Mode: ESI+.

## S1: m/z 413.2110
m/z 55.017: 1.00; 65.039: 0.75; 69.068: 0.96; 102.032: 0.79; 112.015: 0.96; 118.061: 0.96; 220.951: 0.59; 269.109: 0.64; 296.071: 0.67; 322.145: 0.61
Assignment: Tentatively Hexa(methoxymethyl)melamine, COCN(COC)c1nc(N(COC)COC)nc(N(COC)COC)n1 (C15H30N6O6, [M+Na]+). This scan alone may not settle the call. Estimated probability 0.67. Observed at 387 s.
Fragment ions: 55.017 C3H3O+; 65.039 C5H5+; 102.032 C5H5NNa+; 118.061 C3H8N3O2+
Candidates for C15H30N6O6 [M+Na]+, with the chance of each: Hexa(methoxymethyl)melamine, COCN(COC)c1nc(N(COC)COC)nc(N(COC)COC)n1, p=0.67; other, p=0.33

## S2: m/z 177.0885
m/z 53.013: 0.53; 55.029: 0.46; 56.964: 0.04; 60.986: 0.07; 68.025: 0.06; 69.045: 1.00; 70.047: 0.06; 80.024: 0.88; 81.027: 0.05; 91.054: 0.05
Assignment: Best ion formula, uncertain: C7H9N6+. This spectrum alone may not be enough to confirm it. Estimated probability 0.64. Observed at 381 s.
Fragment ions: 53.013 C2HN2+; 55.029 C2H3N2+; 69.045 C3H5N2+; 80.024 C3H2N3+

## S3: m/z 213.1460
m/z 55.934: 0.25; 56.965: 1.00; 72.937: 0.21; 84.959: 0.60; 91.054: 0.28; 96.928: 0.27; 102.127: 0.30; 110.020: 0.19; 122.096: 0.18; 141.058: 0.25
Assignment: Low-mass fragments fit 102.127 C6H16N+. Observed at 371 s.

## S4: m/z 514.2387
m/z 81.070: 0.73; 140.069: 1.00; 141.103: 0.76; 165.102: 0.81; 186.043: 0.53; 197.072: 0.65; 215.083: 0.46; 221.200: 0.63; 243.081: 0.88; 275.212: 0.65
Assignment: Low-mass fragments fit 141.103 C7H13N2O+, 81.070 C6H9+. Observed at 372 s.

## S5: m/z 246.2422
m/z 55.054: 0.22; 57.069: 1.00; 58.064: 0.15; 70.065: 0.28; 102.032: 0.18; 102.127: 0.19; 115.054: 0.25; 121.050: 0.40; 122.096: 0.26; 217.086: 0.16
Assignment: Best ion formula, uncertain: C14H32NO2+. Observed at 386 s.

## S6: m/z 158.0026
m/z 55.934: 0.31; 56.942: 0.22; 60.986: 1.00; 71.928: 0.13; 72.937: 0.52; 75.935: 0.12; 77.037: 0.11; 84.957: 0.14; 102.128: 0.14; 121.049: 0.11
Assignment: Likely inorganic or metal-containing ion. Estimated probability 0.80. Observed at 374 s.

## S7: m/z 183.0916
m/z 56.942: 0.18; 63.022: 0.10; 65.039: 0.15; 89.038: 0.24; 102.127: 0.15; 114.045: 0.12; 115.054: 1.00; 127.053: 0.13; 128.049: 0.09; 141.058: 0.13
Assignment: [M+H]+ of C12H10N2, probably Harman, Cc1nccc2c1[nH]c1ccccc12. Estimated probability 0.73. Observed at 389 s.
Fragment ions: 63.022 C5H3+; 65.039 C5H5+; 89.038 C7H5+; 114.045 C9H6+•; 115.054 C9H7+; 128.049 C9H6N+; 141.058 C10H7N+•
Candidates for C12H10N2 [M+H]+, with the chance of each: Harman, Cc1nccc2c1[nH]c1ccccc12, p=0.73; other, p=0.27

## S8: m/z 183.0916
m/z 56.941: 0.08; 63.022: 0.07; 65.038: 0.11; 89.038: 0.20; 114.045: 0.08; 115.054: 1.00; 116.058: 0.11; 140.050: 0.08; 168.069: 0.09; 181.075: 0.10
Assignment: [M+H]+ of C12H10N2, probably Harman, Cc1nccc2c1[nH]c1ccccc12. Likely class: Harmala alkaloids. Estimated probability 0.77. Observed at 364 s.
Fragment ions: 63.022 C5H3+; 65.038 C5H5+; 89.038 C7H5+; 115.054 C9H7+
Candidates for C12H10N2 [M+H]+, with the chance of each: Harman, Cc1nccc2c1[nH]c1ccccc12, p=0.77; other, p=0.23

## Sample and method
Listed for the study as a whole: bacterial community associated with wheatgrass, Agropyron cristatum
Instrument: Agilent iFunnel 6550 Q-ToF LC/MS System
Study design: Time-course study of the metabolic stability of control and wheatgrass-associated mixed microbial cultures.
Material: mixed microbial culture
Data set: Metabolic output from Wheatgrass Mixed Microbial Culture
Tags: stability, MMC
